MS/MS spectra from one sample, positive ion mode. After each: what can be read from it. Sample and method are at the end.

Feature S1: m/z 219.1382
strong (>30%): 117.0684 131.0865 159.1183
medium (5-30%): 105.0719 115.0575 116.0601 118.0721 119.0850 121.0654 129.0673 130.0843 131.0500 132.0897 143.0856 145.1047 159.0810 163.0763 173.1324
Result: Precursor loses CH2O2 to 173.1324, C4H8 to 163.0763, C2H4O2 to 159.1183. By mass alone: 173.1324 C13H17+, 143.0856 C11H11+. Retention 5.4 min.

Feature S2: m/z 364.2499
strong (>30%): 95.0873 126.0224 [C2H8NO3S+]
medium (5-30%): 108.0156 109.1019 [C8H13+] 123.1198 137.1331 [C10H17+]
weak (<5%): 99.0816 [C6H11O+] 105.0678 107.0935 119.0913 127.0057 138.1331 143.1422 157.1118 161.1346 221.2273 291.1498 318.2357
Result: [M+H]+ of C18H37NO4S; a weak lead is Tau-C16:0, CCCCCCCCCCCCCCCC(=O)NCCS(=O)(=O)O or something close to it. Class: Fatty Acyls. Retention 6.1 min.
Structure candidates for C18H37NO4S [M+H]+, most likely first: 65% Tau-C16:0, CCCCCCCCCCCCCCCC(=O)NCCS(=O)(=O)O; 35% other

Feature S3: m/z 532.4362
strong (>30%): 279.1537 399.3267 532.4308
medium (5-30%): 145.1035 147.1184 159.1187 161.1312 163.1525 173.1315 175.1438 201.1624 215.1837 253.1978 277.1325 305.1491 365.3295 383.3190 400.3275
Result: Best ion formula, uncertain: C33H58NO4+. Retention 5.7 min.

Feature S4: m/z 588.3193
strong (>30%): 534.2869 [C29H44NO6S+ (3 H2O lost)] 535.2932 552.2990 [C29H46NO7S+ (2 H2O lost)]
medium (5-30%): 126.0208 [C2H8NO3S+] 145.1010 [C11H13+] 199.1486 [C15H19+] 213.1635 [C16H21+] 227.1792 [C17H23+] 251.1797 [C19H23+] 252.0530 [C8H14NO6S+] 253.1957 295.2411 [C22H31+] 363.2656 [C26H35O+] 373.2527 498.2640 [C29H40NO4S+ (H10O5 lost)] 516.2789 [C29H42NO5S+ (H8O4 lost)] 536.2964 553.3058
Result: Best ion formula, uncertain: C29H50NO9S+. Class: Steroids and steroid derivatives. Retention 4.5 min.

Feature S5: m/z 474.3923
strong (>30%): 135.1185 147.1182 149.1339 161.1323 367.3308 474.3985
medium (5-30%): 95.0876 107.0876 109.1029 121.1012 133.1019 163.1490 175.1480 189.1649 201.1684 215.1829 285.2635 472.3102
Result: Ion formula C30H52NO3+; adduct and structure open. Retention 5.7 min.

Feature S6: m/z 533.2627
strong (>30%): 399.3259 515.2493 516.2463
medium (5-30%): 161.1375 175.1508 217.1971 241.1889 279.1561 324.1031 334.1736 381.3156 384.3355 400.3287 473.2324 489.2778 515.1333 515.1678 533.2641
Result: Best ion formula, uncertain: C28H46KO5S+. This ion alone may not settle the call. Retention 5.7 min.

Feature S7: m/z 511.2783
strong (>30%): 434.2303 451.2578 [C25H41KNaO3+ (C2H4O2 lost)] 452.2589
medium (5-30%): 416.2235 435.2314
weak (<5%): 104.1118 241.0982 255.1093 278.1199 283.1084 307.1025 324.1265 374.2127 388.2262 406.2381 433.2537 [C27H38KO2+ (H7NaO3 lost)] 436.2320 453.2580
Result: Best ion formula, uncertain: C27H45KNaO5+. This ion alone may not settle the call. Retention 5.7 min.

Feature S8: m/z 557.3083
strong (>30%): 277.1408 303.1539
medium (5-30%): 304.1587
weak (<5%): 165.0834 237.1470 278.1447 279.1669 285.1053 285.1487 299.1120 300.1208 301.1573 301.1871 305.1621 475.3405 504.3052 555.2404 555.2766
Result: Best ion formula, uncertain: C29H49O8S+. This ion alone may not settle the call. Much of the strong signal is not assigned to this ion. Retention 5.5 min.

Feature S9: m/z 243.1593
strong (>30%): 95.0853 [C7H11+ (C6H12O4 lost)] 109.1010 [C8H13+ (C5H10O4 lost)] 197.1541 [C12H21O2+ (CH2O2 lost)]
medium (5-30%): 95.0523 96.0857 97.1067 105.0711 [C8H9+ (C5H14O4 lost)] 107.0811 109.0680 119.0820 133.1037 137.1335 [C10H17+ (C3H6O4 lost)] 143.0827 145.1053 147.1172 [C11H15+ (C2H8O4 lost)] 151.1502 161.1399 198.1566
Result: Best ion formula, uncertain: C13H23O4+. Retention 5.2 min.

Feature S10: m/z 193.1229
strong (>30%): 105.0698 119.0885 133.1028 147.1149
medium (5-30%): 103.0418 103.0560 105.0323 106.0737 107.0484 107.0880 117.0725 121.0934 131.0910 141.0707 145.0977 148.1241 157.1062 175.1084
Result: Precursor loses C2H4O2 to 133.1028. By mass alone: 105.0698 C8H9+. Retention 4.6 min.

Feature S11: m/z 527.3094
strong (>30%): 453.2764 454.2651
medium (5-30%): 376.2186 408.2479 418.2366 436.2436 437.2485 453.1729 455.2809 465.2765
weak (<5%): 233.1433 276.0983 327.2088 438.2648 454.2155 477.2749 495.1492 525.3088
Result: Best ion formula, uncertain: C26H49NaO7P+. This ion alone may not settle the call. Retention 6.3 min.

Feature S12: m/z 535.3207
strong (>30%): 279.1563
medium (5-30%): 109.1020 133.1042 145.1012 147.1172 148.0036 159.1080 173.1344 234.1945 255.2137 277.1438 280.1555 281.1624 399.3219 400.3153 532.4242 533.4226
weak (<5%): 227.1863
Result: By mass alone: 147.1172 C11H15+, 145.1012 C11H13+, 109.1020 C8H13+. Retention 5.6 min.

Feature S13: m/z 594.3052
strong (>30%): 399.3227 522.2659 576.2988 [C29H47NNaO7S+ (H2O lost)]
medium (5-30%): 148.0041 227.1779 253.1930 268.0576 397.3044 [C25H42NaO2+ (C4H7NO6S lost)] 400.3275 417.3274 418.3431 451.2882 540.2766 541.2803 542.2888 558.2825 577.2930 578.3021
Result: Ion C29H49NNaO8S+, likely [M+Na]+ of C29H49NO8S; structure open. A better scan would help confirm this. Retention 4.7 min.

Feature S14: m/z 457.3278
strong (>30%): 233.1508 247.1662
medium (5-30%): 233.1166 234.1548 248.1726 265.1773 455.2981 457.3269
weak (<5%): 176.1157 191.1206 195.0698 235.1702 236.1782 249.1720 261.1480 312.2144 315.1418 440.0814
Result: Ion formula C29H45O4+; adduct and structure open. A better scan would help confirm this. Much of the strong signal is not assigned to this ion. Retention 6.0 min.

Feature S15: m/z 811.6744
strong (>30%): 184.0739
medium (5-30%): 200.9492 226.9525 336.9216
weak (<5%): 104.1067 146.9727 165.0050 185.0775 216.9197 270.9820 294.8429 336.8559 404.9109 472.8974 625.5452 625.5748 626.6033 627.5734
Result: Ion C47H92N2O6P+, likely [M+H]+ of C47H91N2O6P; structure open. Class: Sphingolipids. A better scan would help confirm this. Retention 8.5 min.

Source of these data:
Source given for the study: animalia
Mass spectrometer: maXis
Preparation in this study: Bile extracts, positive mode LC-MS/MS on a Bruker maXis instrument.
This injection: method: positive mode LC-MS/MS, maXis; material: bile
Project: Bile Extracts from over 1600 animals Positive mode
Tags: Bile Acids, Animals, Bile Salts
